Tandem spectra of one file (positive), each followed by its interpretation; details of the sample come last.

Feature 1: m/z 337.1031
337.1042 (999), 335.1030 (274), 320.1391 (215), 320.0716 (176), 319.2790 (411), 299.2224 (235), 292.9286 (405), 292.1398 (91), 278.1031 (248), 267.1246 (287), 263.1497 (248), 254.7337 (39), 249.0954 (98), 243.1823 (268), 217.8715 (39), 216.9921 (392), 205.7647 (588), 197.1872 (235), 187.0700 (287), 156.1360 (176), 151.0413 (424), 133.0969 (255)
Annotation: Tentative composition C18H18NaO5+. Another ion of the same compound would help confirm this. Much of the strong signal is not assigned to this ion. Retention 211 s.

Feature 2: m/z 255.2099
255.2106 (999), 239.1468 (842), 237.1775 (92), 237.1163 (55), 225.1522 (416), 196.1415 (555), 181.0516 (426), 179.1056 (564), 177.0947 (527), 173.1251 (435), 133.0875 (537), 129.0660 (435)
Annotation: Tentative composition C19H27+. Another ion of the same compound would help confirm this. Much of the strong signal is not assigned to this ion. Retention 238 s.

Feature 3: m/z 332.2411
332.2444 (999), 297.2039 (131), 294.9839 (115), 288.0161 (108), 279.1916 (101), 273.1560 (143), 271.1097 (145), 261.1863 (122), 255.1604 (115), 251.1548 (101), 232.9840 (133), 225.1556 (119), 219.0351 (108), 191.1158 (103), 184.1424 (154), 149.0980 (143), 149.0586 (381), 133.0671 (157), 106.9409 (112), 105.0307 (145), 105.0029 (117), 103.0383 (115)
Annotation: Losses from the precursor: H2O + NH3 to 297.2039. By mass alone: 103.0383 C4H7O3+. Retention 230 s.

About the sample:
Organism: Homo sapiens
Acquired on: maXis
Clinical group: healthy
Time: week 9
Treatment: personal products resumed
Material: skin swab, Armpit
Method: C18 positive ESI, maXis Q-TOF
Title: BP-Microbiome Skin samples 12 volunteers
